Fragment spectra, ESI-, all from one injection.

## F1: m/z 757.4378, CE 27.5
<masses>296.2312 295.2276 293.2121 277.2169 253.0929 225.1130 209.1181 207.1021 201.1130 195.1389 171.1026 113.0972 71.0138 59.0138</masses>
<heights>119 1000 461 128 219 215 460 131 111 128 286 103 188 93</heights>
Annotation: Ranked ion formulas (unconfirmed): C39H65O14- (89% of fragment height). The first would be C39H66O14 as [M-H]-. Assuming C39H65O14-: assigned ions: 295.2276 C18H31O3-, 293.2121 C18H29O3-, 277.2169 C18H29O2-, 253.0929 C9H17O8-, 225.1130 C12H17O4-, 209.1181 C12H17O3-, 207.1021 C12H15O3-, 201.1130 C10H17O4-, 195.1389 C12H19O2-, 171.1026 C9H15O3-, 113.0972 C7H13O-, 71.0138 C3H3O2-, 59.0138 C2H3O2-.

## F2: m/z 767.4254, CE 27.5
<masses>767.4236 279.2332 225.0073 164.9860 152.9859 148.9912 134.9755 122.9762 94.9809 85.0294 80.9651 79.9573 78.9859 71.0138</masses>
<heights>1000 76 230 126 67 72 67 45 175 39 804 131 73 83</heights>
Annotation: A weak lead: SQDG 28:1;O2, C37H68O14S, [M-H]-.
Fragment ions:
767.4236 C37H67O14S- precursor
279.2332 C18H31O2-
225.0073 C6H9O7S-
164.9860 C4H5O5S-
152.9859 C3H5O5S-
148.9912 C4H5O4S-
134.9755 C3H3O4S-
122.9762 C2H3O4S-
94.9809 CH3O3S-
85.0294 C4H5O2-
80.9651 HO3S-
78.9859 CH3O2S-
71.0138 C3H3O2-

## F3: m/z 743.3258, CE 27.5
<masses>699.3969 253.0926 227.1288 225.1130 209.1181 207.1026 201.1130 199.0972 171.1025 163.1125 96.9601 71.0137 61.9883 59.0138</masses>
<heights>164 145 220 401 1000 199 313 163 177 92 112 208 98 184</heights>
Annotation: By mass alone: 71.0137 C3H3O2-, 59.0138 C2H3O2-.

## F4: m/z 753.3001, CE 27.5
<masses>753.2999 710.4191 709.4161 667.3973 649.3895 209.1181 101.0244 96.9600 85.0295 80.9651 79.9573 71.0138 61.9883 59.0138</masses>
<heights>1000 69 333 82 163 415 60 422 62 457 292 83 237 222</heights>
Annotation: By mass alone: 101.0244 C4H5O3-, 85.0295 C4H5O2-, 71.0138 C3H3O2-, 59.0138 C2H3O2-. Ranked ion formulas (unconfirmed): C38H49N4O8S2- (79% of fragment height).

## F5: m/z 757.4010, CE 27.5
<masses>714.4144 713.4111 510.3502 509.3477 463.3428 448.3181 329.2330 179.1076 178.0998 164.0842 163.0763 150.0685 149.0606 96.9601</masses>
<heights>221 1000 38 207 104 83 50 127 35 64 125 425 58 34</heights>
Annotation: Ion formula probably C38H61O15-.
Fragment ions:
713.4111 C37H61O13- (CO2 lost)
509.3477 C29H49O7-
463.3428 C28H47O5-
329.2330 C18H33O5-
179.1076 C11H15O2-
163.0763 C10H11O2-
150.0685 C9H10O2-•
149.0606 C9H9O2-

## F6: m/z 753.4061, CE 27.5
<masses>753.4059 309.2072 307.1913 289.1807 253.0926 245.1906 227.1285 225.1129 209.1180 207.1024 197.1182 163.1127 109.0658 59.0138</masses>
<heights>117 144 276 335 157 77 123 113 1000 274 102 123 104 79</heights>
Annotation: Ranked ion formulas (unconfirmed): C39H61O14- (92% of fragment height). The first would be C39H62O14 as [M-H]-. Assuming C39H61O14-: assigned ions: 309.2072 C18H29O4-, 307.1913 C18H27O4-, 289.1807 C18H25O3-, 253.0926 C9H17O8-, 227.1285 C12H19O4-, 225.1129 C12H17O4-, 209.1180 C12H17O3-, 207.1024 C12H15O3-, 197.1182 C11H17O3-, 163.1127 C11H15O-, 109.0658 C7H9O-, 59.0138 C2H3O2-.

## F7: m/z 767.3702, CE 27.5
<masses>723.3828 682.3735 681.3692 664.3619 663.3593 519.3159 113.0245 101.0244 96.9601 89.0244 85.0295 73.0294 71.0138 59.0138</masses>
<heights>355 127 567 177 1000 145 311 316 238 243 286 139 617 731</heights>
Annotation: Ion formula probably C35H59O18-.
Fragment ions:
723.3828 C34H59O16- (CO2 lost)
681.3692 C32H57O15- (C3H2O3 lost)
663.3593 C32H55O14- (C3H4O4 lost)
113.0245 C5H5O3-
101.0244 C4H5O3-
89.0244 C3H5O3-
85.0295 C4H5O2-
73.0294 C3H5O2-
71.0138 C3H3O2-
59.0138 C2H3O2-

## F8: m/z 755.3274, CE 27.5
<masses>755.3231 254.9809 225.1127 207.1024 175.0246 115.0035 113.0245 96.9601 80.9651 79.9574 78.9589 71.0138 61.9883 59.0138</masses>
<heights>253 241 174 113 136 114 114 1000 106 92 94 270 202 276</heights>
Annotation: By mass alone: 115.0035 C4H3O4-, 113.0245 C5H5O3-, 71.0138 C3H3O2-, 59.0138 C2H3O2-.

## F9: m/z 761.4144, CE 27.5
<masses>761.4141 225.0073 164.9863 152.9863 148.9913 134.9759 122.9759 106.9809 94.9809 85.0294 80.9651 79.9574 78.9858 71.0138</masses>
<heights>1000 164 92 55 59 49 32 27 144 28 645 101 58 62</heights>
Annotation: A weak lead: SQDG 29:3;O, C38H66O13S, [M-H]-.
Fragment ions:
761.4141 C38H65O13S- precursor
225.0073 C6H9O7S-
164.9863 C4H5O5S-
152.9863 C3H5O5S-
148.9913 C4H5O4S-
134.9759 C3H3O4S-
122.9759 C2H3O4S-
106.9809 C2H3O3S-
94.9809 CH3O3S-
85.0294 C4H5O2-
80.9651 HO3S-
78.9858 CH3O2S-
71.0138 C3H3O2-

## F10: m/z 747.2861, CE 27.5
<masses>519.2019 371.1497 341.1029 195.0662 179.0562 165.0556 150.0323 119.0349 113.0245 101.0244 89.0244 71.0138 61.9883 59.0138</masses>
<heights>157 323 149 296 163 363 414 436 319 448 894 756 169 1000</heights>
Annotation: Ion formula probably C37H47O16-.
Fragment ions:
519.2019 C30H31O8-
371.1497 C21H23O6-
341.1029 C19H17O6-
195.0662 C10H11O4-
179.0562 C6H11O6-
165.0556 C9H9O3-
150.0323 C8H6O3-•
119.0349 C4H7O4-
113.0245 C5H5O3-
101.0244 C4H5O3-
89.0244 C3H5O3-
71.0138 C3H3O2-
59.0138 C2H3O2-

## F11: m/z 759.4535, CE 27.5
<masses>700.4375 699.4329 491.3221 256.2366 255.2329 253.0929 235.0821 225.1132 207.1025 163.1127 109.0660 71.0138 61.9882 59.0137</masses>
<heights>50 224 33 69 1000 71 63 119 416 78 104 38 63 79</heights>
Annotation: C39H67O14-; most likely C37H64O12 as [M+CH3COO]-. No structure assigned.
Fragment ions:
699.4329 C37H63O12- (C2H4O2 lost)
255.2329 C16H31O2-
253.0929 C9H17O8-
235.0821 C9H15O7-
225.1132 C12H17O4-
207.1025 C12H15O3-
163.1127 C11H15O-
109.0660 C7H9O-
59.0137 C2H3O2-

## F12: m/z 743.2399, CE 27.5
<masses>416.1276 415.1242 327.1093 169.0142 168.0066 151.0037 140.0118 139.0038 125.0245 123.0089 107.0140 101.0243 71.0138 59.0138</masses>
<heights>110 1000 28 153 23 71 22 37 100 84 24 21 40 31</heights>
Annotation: C33H43O19-; most likely C33H44O19 as [M-H]-. No structure assigned.
Fragment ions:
415.1242 C18H23O11-
169.0142 C7H5O5-
125.0245 C6H5O3-
71.0138 C3H3O2-

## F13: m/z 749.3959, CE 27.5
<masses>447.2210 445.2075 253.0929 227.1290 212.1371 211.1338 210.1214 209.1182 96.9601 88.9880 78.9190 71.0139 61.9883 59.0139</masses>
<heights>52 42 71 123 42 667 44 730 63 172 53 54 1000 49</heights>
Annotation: Ion formula probably C36H61O16-.
Fragment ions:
445.2075 C21H33O10-
253.0929 C9H17O8-
227.1290 C12H19O4-
211.1338 C12H19O3-
209.1182 C12H17O3-
88.9880 C2HO4-
71.0139 C3H3O2-
59.0139 C2H3O2-

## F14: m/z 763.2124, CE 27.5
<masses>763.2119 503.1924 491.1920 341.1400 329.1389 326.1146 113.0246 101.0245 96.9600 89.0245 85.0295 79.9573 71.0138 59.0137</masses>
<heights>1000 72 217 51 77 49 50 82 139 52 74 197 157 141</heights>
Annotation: By mass alone: 113.0246 C5H5O3-, 101.0245 C4H5O3-, 89.0245 C3H5O3-, 85.0295 C4H5O2-, 71.0138 C3H3O2-, 59.0137 C2H3O2-.

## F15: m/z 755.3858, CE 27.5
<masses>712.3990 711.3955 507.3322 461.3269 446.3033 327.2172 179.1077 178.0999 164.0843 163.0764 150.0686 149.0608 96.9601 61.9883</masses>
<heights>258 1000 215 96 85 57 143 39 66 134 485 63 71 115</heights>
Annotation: Ion formula probably C38H59O15-.
Fragment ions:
711.3955 C37H59O13- (CO2 lost)
507.3322 C29H47O7-
461.3269 C28H45O5-
327.2172 C18H31O5-
179.1077 C11H15O2-
163.0764 C10H11O2-
150.0686 C9H10O2-•
149.0608 C9H9O2-

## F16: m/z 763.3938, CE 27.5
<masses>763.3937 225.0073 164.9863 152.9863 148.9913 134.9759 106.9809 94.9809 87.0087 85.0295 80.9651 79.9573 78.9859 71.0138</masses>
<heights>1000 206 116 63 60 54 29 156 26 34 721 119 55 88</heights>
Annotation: A weak lead: SQDG 28:3;O2, C37H64O14S, [M-H]-.
Fragment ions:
763.3937 C37H63O14S- precursor
225.0073 C6H9O7S-
164.9863 C4H5O5S-
152.9863 C3H5O5S-
148.9913 C4H5O4S-
134.9759 C3H3O4S-
106.9809 C2H3O3S-
94.9809 CH3O3S-
85.0295 C4H5O2-
80.9651 HO3S-
78.9859 CH3O2S-
71.0138 C3H3O2-

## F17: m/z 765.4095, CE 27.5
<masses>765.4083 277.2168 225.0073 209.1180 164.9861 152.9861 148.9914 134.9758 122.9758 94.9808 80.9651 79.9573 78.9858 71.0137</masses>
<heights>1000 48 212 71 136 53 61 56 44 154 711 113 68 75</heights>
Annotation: Ion formula probably C37H65O14S-.
Fragment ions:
765.4083 C37H65O14S- precursor
277.2168 C18H29O2-
225.0073 C6H9O7S-
209.1180 C12H17O3-
164.9861 C4H5O5S-
152.9861 C3H5O5S-
148.9914 C4H5O4S-
134.9758 C3H3O4S-
122.9758 C2H3O4S-
94.9808 CH3O3S-
80.9651 HO3S-
78.9858 CH3O2S-
71.0137 C3H3O2-

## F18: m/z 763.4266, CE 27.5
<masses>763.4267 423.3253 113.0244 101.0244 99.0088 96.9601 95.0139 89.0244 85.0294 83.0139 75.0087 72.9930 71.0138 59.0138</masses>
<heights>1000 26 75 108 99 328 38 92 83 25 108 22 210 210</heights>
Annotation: Ion formula C41H63O13-; adduct and structure open. Class: Prenol lipids.
Fragment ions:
763.4267 C41H63O13- precursor
113.0244 C5H5O3-
101.0244 C4H5O3-
99.0088 C4H3O3-
95.0139 C5H3O2-
89.0244 C3H5O3-
85.0294 C4H5O2-
83.0139 C4H3O2-
75.0087 C2H3O3-
72.9930 C2HO3-
71.0138 C3H3O2-
59.0138 C2H3O2-

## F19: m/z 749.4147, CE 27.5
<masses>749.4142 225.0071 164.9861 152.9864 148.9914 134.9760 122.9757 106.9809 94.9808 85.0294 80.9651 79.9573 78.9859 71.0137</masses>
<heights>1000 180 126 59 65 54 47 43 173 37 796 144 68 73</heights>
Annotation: A weak lead: SQDG 28:2;O, C37H66O13S, [M-H]-.
Fragment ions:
749.4142 C37H65O13S- precursor
225.0071 C6H9O7S-
164.9861 C4H5O5S-
152.9864 C3H5O5S-
148.9914 C4H5O4S-
134.9760 C3H3O4S-
122.9757 C2H3O4S-
106.9809 C2H3O3S-
94.9808 CH3O3S-
85.0294 C4H5O2-
80.9651 HO3S-
78.9859 CH3O2S-
71.0137 C3H3O2-

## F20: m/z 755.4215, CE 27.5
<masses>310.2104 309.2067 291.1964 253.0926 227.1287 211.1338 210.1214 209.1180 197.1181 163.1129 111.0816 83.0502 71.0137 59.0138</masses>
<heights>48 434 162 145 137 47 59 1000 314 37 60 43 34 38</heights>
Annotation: Ranked ion formulas (unconfirmed): C39H63O14- (90% of fragment height). Assuming C39H63O14-: fragments: 309.2067 C18H29O4-, 291.1964 C18H27O3-, 253.0926 C9H17O8-, 227.1287 C12H19O4-, 211.1338 C12H19O3-, 209.1180 C12H17O3-, 197.1181 C11H17O3-, 111.0816 C7H11O-, 83.0502 C5H7O-.

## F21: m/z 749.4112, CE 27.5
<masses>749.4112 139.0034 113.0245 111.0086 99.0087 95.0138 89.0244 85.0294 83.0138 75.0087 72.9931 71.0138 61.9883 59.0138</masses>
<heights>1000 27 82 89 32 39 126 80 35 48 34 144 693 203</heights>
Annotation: Ion formula probably C40H61O13-.
Fragment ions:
749.4112 C40H61O13- precursor
113.0245 C5H5O3-
111.0086 C5H3O3-
99.0087 C4H3O3-
95.0138 C5H3O2-
89.0244 C3H5O3-
85.0294 C4H5O2-
83.0138 C4H3O2-
75.0087 C2H3O3-
72.9931 C2HO3-
71.0138 C3H3O2-
59.0138 C2H3O2-

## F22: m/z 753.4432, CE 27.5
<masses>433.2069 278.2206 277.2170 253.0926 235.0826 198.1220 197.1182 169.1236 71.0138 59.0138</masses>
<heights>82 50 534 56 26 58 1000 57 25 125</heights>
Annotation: By mass alone: 169.1236 C10H17O2-, 59.0138 C2H3O2-.

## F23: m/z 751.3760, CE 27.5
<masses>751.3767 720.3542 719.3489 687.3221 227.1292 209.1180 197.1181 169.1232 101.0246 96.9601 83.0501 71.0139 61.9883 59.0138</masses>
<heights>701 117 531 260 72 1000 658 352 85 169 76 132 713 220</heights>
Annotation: Ion formula probably C35H59O17-.
Fragment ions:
751.3767 C35H59O17- precursor
719.3489 C34H55O16- (CH4O lost)
227.1292 C12H19O4-
209.1180 C12H17O3-
197.1181 C11H17O3-
169.1232 C10H17O2-
101.0246 C4H5O3-
83.0501 C5H7O-
71.0139 C3H3O2-
59.0138 C2H3O2-

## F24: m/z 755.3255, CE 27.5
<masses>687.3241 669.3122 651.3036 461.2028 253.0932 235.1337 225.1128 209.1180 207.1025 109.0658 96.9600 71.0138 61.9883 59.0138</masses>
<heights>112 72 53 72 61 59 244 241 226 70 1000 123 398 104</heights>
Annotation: By mass alone: 109.0658 C7H9O-, 71.0138 C3H3O2-, 59.0138 C2H3O2-.

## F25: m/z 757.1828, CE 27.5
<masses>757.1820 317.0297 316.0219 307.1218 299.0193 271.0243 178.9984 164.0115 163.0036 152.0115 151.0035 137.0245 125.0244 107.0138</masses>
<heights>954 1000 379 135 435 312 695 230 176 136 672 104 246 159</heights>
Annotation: C32H37O21-; most likely C32H38O21 as [M-H]-. No structure assigned. Class: Flavonoids.
Fragment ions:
757.1820 C32H37O21- precursor
316.0219 C15H8O8-•
152.0115 C7H4O4-•
137.0245 C7H5O3-
125.0244 C6H5O3-

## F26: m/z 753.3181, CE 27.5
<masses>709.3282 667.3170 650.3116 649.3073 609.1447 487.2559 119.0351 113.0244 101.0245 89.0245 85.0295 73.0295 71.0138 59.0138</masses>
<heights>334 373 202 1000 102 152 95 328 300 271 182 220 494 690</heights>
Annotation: C33H53O19-; most likely C33H54O19 as [M-H]-. No structure assigned.
Fragment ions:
709.3282 C32H53O17- (CO2 lost)
649.3073 C30H49O15- (C3H4O4 lost)
487.2559 C24H39O10-
119.0351 C4H7O4-
113.0244 C5H5O3-
101.0245 C4H5O3-
89.0245 C3H5O3-
85.0295 C4H5O2-
73.0295 C3H5O2-
71.0138 C3H3O2-
59.0138 C2H3O2-

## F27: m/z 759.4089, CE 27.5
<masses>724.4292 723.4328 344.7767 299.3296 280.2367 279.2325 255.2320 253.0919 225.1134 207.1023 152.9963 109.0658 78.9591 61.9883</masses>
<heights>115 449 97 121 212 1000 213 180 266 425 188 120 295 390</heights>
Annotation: Neutral losses: HCl to 723.4328. By mass alone: 109.0658 C7H9O-.

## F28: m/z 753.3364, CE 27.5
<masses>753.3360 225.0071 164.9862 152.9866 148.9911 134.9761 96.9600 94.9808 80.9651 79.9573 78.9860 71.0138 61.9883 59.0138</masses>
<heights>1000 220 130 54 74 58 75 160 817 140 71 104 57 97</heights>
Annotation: Ranked ion formulas (unconfirmed): C34H57O16S- (92% of fragment height). Assuming C34H57O16S-: assigned ions: 225.0071 C6H9O7S-, 164.9862 C4H5O5S-, 152.9866 C3H5O5S-, 148.9911 C4H5O4S-, 134.9761 C3H3O4S-, 96.9600 HO4S-, 94.9808 CH3O3S-, 80.9651 HO3S-, 78.9860 CH3O2S-, 71.0138 C3H3O2-, 59.0138 C2H3O2-.

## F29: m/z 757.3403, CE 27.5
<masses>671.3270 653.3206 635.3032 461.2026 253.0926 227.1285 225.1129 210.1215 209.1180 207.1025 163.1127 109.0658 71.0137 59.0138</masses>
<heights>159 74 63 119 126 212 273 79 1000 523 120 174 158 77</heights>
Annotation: Ion formula probably C34H58ClO16-.
Fragment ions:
653.3206 C33H49O13- (CH9ClO3 lost)
461.2026 C21H33O11-
253.0926 C9H17O8-
227.1285 C12H19O4-
225.1129 C12H17O4-
209.1180 C12H17O3-
207.1025 C12H15O3-
163.1127 C11H15O-
109.0658 C7H9O-
71.0137 C3H3O2-
59.0138 C2H3O2-

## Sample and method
Organism listed for the study: Camellia sinensis
Instrument: Q Exactive
Title: Reference metabolome of Camellia sinensis, several tissues, redundant spectra removed
